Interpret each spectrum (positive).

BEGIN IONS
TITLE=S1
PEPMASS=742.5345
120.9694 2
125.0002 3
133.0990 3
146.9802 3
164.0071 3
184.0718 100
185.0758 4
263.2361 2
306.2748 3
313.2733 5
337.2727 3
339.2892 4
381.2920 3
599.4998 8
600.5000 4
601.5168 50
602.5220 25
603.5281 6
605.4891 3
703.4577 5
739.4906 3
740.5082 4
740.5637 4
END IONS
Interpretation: Ion formula C41H77NO8P+; adduct and structure open. A better scan would help confirm this. Observed at 8.6 min.

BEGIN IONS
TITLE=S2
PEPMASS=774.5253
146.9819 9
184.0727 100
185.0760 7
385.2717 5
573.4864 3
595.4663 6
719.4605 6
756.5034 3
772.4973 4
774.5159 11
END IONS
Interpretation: Ion formula probably C41H77NO10P+. A better scan would help confirm this. Observed at 8.3 min.

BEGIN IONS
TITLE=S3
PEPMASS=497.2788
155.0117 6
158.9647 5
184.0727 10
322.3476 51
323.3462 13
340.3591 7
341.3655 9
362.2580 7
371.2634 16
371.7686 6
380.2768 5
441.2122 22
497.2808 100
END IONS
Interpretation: Ion formula probably C24H41N4O5S+. A better scan would help confirm this. Observed at 7.9 min.

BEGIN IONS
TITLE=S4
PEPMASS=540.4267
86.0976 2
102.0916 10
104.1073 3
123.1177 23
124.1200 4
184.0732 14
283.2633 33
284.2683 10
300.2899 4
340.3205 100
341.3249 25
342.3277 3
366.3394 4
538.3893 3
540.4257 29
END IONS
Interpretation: Likely formula C31H57NO6 ([M+H]+, ion C31H58NO6+). Observed at 7.3 min.

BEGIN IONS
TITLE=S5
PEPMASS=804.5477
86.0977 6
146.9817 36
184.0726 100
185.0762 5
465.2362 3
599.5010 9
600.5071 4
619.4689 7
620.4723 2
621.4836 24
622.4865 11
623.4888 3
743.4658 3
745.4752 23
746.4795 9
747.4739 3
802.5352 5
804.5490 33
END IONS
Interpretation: Ion formula C44H80NNaO8P+; adduct and structure open. Observed at 8.4 min.

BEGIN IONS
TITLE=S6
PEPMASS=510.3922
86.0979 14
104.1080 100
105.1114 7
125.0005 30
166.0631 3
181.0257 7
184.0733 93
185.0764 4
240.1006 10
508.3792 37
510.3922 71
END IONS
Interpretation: Likely formula C26H56NO6P ([M+H]+, ion C26H57NO6P+). Class: Glycerophospholipids. Observed at 7.3 min.
Peaks: 104.1080 = C5H14NO+; 125.0005 = C2H6O4P+; 184.0733 = C5H15NO4P+; 240.1006 = C8H19NO5P+; 510.3922 = precursor

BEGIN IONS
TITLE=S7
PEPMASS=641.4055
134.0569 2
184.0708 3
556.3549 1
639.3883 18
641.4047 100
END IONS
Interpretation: Ion formula probably C36H58NaO8+. A better scan would help confirm this. Observed at 8.4 min.

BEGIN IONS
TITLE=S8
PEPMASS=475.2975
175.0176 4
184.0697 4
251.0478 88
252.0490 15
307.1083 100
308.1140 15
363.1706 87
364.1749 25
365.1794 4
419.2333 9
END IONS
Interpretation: Ion formula probably C28H44O4P+. A better scan would help confirm this. Observed at 7.8 min.

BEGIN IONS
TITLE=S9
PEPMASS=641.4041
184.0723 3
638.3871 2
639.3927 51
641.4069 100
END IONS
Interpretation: Ion formula probably C36H58NaO8+. A better scan would help confirm this. Observed at 8.3 min.

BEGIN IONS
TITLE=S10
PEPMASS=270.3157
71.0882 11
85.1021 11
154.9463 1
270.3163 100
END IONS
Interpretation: Ion formula C18H40N+; adduct and structure open. Observed at 7.3 min.

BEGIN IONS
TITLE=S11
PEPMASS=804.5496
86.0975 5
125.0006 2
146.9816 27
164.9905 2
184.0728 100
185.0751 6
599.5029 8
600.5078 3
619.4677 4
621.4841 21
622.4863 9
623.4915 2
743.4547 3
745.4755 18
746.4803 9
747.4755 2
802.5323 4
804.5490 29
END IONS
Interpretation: Ion formula C44H80NNaO8P+; adduct and structure open. Observed at 8.4 min.

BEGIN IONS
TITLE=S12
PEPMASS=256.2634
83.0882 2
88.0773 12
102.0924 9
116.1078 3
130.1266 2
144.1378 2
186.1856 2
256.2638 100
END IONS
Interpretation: Ion formula C16H34NO+; adduct and structure open. A better scan would help confirm this. Observed at 7.7 min.

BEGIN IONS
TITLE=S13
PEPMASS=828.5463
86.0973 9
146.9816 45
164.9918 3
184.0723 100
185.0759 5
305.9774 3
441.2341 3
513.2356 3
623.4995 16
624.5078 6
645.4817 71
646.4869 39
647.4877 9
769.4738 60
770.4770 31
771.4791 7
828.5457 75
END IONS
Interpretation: Losses from the precursor: C3H9N to 769.4738. Fragments with one fitting formula: 86.0973 C5H12N+. No formula scored well. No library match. Observed at 8.7 min.

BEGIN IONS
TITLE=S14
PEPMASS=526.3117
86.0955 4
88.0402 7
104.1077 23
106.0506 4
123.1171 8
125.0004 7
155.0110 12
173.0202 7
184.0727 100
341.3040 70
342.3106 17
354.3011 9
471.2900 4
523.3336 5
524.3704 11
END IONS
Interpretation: Ion formula probably C24H49NO9P+. A better scan would help confirm this. Observed at 7.3 min.

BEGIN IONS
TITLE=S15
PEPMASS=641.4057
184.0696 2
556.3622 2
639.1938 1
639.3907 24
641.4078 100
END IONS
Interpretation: Ion formula probably C36H58NaO8+. A better scan would help confirm this. Observed at 8.5 min.

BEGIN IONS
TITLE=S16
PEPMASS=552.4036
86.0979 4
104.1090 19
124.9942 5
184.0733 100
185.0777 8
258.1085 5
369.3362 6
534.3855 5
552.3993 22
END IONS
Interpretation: Tentatively the lipid LPC 20:0 (C28H58NO7P, [M+H]+). A better scan would help confirm this. Observed at 7.8 min.
Peaks: 184.0733 = C5H15NO4P+; 552.3993 = precursor

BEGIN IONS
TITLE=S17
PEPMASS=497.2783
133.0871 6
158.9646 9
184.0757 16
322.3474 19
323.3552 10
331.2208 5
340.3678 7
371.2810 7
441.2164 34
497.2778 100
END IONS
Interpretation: Losses from the precursor: C4H8 to 441.2164. Fragments with one fitting formula: 133.0871 C6H13O3+. Possible markers: 133.0871 (polyethylene glycol unit). No formula scored well. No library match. Observed at 7.9 min.

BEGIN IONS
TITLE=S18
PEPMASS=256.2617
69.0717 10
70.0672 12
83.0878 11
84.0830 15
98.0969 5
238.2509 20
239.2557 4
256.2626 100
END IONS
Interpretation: Losses from the precursor: H2O to 238.2509. No formula scored well. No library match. Observed at 8.7 min.

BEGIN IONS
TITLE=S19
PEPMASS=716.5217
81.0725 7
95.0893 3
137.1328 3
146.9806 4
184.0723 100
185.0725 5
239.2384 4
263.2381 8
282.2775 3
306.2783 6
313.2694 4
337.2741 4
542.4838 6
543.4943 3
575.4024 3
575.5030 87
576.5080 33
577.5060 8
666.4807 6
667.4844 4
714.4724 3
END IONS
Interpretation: Ion formula C39H75NO8P+; adduct and structure open. A better scan would help confirm this. Observed at 8.2 min.

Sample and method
Source: Mus musculus
Instrument: impact
Preparation in this study: Tissue extracts analysed by C18 reversed-phase UHPLC on a Bruker maXis Impact, positive polarity LC-MS/MS.
Method: C18 RP-UHPLC positive maXis Impact
Material: uterus
Repository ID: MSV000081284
